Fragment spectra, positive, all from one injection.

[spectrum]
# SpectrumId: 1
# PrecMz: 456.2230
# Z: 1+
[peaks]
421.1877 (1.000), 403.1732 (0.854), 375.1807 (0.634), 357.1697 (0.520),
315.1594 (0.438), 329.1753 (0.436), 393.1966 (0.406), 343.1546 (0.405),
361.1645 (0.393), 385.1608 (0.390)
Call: Ion C22H34NO9+, likely [M+NH4]+ of C22H30O9; structure open. It comes off at 6.4 min.
Assigned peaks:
  315.1594: C19H23O4+ (C3H11NO5 lost)
  329.1753: C20H25O4+ (C2H9NO5 lost)
  343.1546: C20H23O5+ (C2H11NO4 lost)
  357.1697: C21H25O5+ (CH9NO4 lost)
  361.1645: C20H25O6+ (C2H9NO3 lost)
  375.1807: C21H27O6+ (CH7NO3 lost)

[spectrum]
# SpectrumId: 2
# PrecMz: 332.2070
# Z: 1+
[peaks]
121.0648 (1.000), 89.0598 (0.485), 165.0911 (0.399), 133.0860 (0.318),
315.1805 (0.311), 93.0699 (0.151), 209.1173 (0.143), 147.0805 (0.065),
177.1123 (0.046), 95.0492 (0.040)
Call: [M+NH4]+ of C16H26O6, probably 2-[2-[2-[2-(2-phenoxyethoxy)ethoxy]ethoxy]ethoxy]ethanol, OCCOCCOCCOCCOCCOc1ccccc1. It comes off at 6.5 min.
Ranked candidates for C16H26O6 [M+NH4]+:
  2-[2-[2-[2-(2-phenoxyethoxy)ethoxy]ethoxy]ethoxy]ethanol, OCCOCCOCCOCCOCCOc1ccccc1: 0.76
  other: 0.24
Assigned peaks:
  89.0598: C4H9O2+
  93.0699: C7H9+
  121.0648: C8H9O+
  133.0860: C6H13O3+ (C10H17NO3 lost)
  147.0805: C10H11O+ (C6H19NO5 lost)
  165.0911: C10H13O2+ (C6H17NO4 lost)
  177.1123: C8H17O4+ (C8H13NO2 lost)
  315.1805: C16H27O6+ (NH3 lost)

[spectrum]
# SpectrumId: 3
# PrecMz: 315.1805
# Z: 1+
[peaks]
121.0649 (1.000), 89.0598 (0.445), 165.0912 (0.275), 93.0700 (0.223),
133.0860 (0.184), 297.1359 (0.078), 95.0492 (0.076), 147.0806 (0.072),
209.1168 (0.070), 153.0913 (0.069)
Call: [M+H]+ of C16H26O6; best candidate, uncertain: 2-[2-[2-[2-(2-phenoxyethoxy)ethoxy]ethoxy]ethoxy]ethanol, OCCOCCOCCOCCOCCOc1ccccc1. Likely class: Phenol ethers. It comes off at 6.5 min.
Ranked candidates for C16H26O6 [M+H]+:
  2-[2-[2-[2-(2-phenoxyethoxy)ethoxy]ethoxy]ethoxy]ethanol, OCCOCCOCCOCCOCCOc1ccccc1: 0.52
  other: 0.48
Assigned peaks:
  89.0598: C4H9O2+
  93.0700: C7H9+
  95.0492: C6H7O+
  121.0649: C8H9O+ (C8H18O5 lost)
  133.0860: C6H13O3+ (C10H14O3 lost)
  147.0806: C10H11O+ (C6H16O5 lost)
  153.0913: C9H13O2+ (C7H14O4 lost)
  165.0912: C10H13O2+ (C6H14O4 lost)
  209.1168: C12H17O3+ (C4H10O3 lost)

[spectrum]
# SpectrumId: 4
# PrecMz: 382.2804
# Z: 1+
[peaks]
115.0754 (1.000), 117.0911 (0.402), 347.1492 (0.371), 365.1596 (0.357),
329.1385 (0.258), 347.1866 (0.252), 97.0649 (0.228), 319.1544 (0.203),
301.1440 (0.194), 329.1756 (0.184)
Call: Ion C18H40NO7+, likely [M+NH4]+ of C18H36O7; structure open. Some main peaks are unassigned, so the spectrum may be mixed. It comes off at 6.5 min.

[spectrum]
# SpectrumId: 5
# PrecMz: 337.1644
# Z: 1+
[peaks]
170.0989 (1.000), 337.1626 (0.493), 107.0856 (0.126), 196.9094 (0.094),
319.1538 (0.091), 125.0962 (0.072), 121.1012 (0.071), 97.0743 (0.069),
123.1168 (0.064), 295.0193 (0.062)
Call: Ion C18H25O6+, likely [M+H]+ of C18H24O6; structure open. Some main peaks are unassigned, so the spectrum may be mixed. It comes off at 6.5 min.

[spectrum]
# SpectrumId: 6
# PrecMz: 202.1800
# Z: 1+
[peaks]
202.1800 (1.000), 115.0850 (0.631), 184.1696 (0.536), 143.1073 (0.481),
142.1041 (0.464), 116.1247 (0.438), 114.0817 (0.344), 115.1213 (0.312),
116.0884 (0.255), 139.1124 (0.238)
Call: Best ion formula, uncertain: C11H24NO2+. Some main peaks are unassigned, so the spectrum may be mixed. It comes off at 6.5 min.

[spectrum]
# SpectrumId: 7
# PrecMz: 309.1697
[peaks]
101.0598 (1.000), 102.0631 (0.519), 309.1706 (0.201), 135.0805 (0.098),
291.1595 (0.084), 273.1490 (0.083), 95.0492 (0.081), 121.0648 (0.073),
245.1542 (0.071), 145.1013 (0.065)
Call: Ion C17H25O5+, likely [M+H]+ of C17H24O5; structure open. It comes off at 6.6 min.
Assigned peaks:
  95.0492: C6H7O+
  101.0598: C5H9O2+
  121.0648: C8H9O+ (C9H16O4 lost)
  135.0805: C9H11O+ (C8H14O4 lost)
  145.1013: C11H13+ (C6H12O5 lost)
  245.1542: C16H21O2+ (CH2O2 + H2O lost)
  273.1490: C17H21O3+ (2 H2O lost)
  291.1595: C17H23O4+ (H2O lost)
  309.1706: precursor

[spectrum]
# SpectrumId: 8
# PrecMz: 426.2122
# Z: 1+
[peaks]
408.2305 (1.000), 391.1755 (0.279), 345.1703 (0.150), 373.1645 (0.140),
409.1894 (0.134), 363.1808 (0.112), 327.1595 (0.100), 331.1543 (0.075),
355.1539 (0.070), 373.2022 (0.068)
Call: Ion C21H32NO8+, likely [M+NH4]+ of C21H28O8; structure open. It comes off at 6.6 min.

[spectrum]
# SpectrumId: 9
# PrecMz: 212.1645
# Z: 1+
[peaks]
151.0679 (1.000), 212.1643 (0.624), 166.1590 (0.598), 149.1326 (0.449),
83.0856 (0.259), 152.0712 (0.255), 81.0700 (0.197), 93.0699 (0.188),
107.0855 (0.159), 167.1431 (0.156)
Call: The ion is C12H22NO2+. It comes off at 6.6 min.
Ranked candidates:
  azacyclotridecane-2,13-dione, O=C1CCCCCCCCCCC(=O)N1 as [M+H]+: 0.16
  12-amino-12-oxododecanoic acid, NC(=O)CCCCCCCCCCC(=O)O as [M+H-H2O]+ (in silico): 0.09
  other: 0.75
Assigned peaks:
  81.0700: C6H9+ (C6H13NO2 lost)
  83.0856: C6H11+ (C6H11NO2 lost)
  93.0699: C7H9+ (C5H13NO2 lost)
  107.0855: C8H11+ (C4H11NO2 lost)
  149.1326: C11H17+ (CH5NO2 lost)
  166.1590: C11H20N+ (CH2O2 lost)
  167.1431: C11H19O+ (CH3NO lost)
  212.1643: precursor

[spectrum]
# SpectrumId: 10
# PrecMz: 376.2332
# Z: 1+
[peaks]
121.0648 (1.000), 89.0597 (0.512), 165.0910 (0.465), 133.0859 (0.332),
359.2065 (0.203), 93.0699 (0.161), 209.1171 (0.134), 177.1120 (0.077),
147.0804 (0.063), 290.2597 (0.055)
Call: [M+NH4]+ of C18H30O7, probably OCCOCCOCCOCCOCCOCCOc1ccccc1. Likely class: Phenol ethers. It comes off at 6.7 min.
Ranked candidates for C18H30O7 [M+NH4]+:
  OCCOCCOCCOCCOCCOCCOc1ccccc1: 0.77
  other: 0.23
Assigned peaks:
  89.0597: C4H9O2+
  93.0699: C7H9+
  121.0648: C8H9O+
  133.0859: C6H13O3+
  147.0804: C10H11O+
  165.0910: C10H13O2+
  177.1120: C8H17O4+ (C10H17NO3 lost)
  359.2065: C18H31O7+ (NH3 lost)

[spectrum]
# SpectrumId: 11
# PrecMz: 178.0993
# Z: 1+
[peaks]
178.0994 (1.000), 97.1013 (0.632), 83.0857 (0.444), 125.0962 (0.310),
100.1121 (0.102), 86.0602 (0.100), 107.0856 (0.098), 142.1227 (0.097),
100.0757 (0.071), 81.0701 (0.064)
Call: [M+H]+ of C8H16ClNO; best candidate, uncertain: 8-chlorooctanamide, NC(=O)CCCCCCCCl. Likely class: Fatty Acyls. It comes off at 6.7 min.
Ranked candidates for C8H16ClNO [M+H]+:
  8-chlorooctanamide, NC(=O)CCCCCCCCl: 0.64
  other: 0.36
Assigned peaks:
  81.0701: C6H9+ (C2H8ClNO lost)
  83.0857: C6H11+ (C2H6ClNO lost)
  86.0602: C4H8NO+ (C4H9Cl lost)
  97.1013: C7H13+ (CH4ClNO lost)
  100.0757: C5H10NO+ (C3H7Cl lost)
  100.1121: C6H14N+ (C2H3ClO lost)
  142.1227: C8H16NO+ (HCl lost)
  178.0994: precursor

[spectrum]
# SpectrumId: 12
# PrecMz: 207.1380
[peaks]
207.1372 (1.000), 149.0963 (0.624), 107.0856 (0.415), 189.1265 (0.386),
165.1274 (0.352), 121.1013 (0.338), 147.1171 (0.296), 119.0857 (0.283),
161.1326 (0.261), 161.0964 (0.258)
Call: Ion C13H19O2+, likely [M+H]+ of C13H18O2; structure open. It comes off at 6.8 min.
Ranked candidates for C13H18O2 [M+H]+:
  4-Oxo-b-ionone, CC(=O)C=CC1=C(C)C(=O)CCC1(C)C: 0.07
  CC1=CCC2(O1)C(C)=CC(=O)CC2(C)C: 0.06
  3,5,5-trimethyl-4-[(E)-3-oxobut-1-enyl]cyclohex-3-en-1-one, CC(=O)C=CC1=C(C)CC(=O)CC1(C)C: 0.05
  other: 0.82
Assigned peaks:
  107.0856: C8H11+ (C5H8O2 lost)
  119.0857: C9H11+ (C4H8O2 lost)
  121.1013: C9H13+ (C4H6O2 lost)
  147.1171: C11H15+ (C2H4O2 lost)
  149.0963: C10H13O+ (C3H6O lost)
  161.0964: C11H13O+ (C2H6O lost)
  161.1326: C12H17+ (CH2O2 lost)
  165.1274: C11H17O+ (C2H2O lost)
  189.1265: C13H17O+ (H2O lost)
  207.1372: precursor

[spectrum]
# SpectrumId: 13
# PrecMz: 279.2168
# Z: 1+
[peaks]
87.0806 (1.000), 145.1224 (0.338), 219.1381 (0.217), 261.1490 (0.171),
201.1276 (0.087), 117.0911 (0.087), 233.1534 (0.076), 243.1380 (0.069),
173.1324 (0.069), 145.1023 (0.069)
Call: [M+H]+ of C14H30O5; a weak lead is CCOCC(C)OCC(C)OCC(C)OCC(C)O or something close to it. Likely class: Organooxygen compounds. It comes off at 6.8 min.
Ranked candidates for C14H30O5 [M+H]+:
  CCOCC(C)OCC(C)OCC(C)OCC(C)O: 0.37
  2-[2-[2-(2-ethoxypropoxy)propoxy]propoxy]propan-1-ol, CCOC(C)COC(C)COC(C)COC(C)CO: 0.11
  other: 0.52
Assigned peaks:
  87.0806: C5H11O+ (C9H20O4 lost)
  117.0911: C6H13O2+ (C8H18O3 lost)
  145.1023: C11H13+ (C3H18O5 lost)
  145.1224: C8H17O2+ (C6H14O3 lost)

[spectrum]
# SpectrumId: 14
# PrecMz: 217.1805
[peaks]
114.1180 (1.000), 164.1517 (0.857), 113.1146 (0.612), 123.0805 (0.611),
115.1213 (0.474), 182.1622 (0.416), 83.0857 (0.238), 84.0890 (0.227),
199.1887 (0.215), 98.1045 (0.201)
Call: Best ion formula, uncertain: C12H25O3+. Another ion of the same compound would help confirm this. Some main peaks are unassigned, so the spectrum may be mixed. It comes off at 6.8 min.

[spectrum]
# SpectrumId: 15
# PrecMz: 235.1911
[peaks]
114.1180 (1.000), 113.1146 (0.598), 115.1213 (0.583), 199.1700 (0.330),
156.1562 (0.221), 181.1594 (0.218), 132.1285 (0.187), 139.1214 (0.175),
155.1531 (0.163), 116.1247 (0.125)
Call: Best ion formula, uncertain: C12H27O4+. A better scan would help confirm this. Some main peaks are unassigned, so the spectrum may be mixed. It comes off at 6.8 min.

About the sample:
Source given for the study: environmental samples
Mass spectrometer: Q Exactive
Study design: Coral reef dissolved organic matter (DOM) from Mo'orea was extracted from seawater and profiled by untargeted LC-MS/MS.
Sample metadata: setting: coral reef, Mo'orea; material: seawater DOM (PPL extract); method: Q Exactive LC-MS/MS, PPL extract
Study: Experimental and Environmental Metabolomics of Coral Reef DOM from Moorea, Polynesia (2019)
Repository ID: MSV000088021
